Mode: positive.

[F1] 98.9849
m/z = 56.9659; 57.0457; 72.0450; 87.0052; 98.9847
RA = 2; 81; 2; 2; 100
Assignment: Best ion formula, uncertain: C2H4KO2+. This spectrum alone may not be enough to confirm it. Eluted at 10.4 min.

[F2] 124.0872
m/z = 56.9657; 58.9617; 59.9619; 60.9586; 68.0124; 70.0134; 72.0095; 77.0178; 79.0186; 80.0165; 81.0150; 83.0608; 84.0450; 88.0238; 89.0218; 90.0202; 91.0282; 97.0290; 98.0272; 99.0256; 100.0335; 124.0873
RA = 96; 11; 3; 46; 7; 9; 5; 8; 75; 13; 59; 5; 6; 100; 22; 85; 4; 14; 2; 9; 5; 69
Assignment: Best ion formula, uncertain: C6H10N3+. This scan alone may not settle the call. Some main peaks are unassigned, so the spectrum may be mixed. Eluted at 10.4 min.

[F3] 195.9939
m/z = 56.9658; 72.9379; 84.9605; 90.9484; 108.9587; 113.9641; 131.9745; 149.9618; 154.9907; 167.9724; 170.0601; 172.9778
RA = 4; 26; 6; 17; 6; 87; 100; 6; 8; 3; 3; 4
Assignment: Likely inorganic or metal-containing ion. Eluted at 10.4 min.

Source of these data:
Sample origin: Equus caballus
Health: equine metabolic syndrome
Material: blood plasma
Method: dd-MS2 acquisition
Data set: Metabolomics Workbench ST000244 - GNPS - Metabolomic Diagnosis in Horse
Tags: Metabolomics Workbench, ST000244, comparison
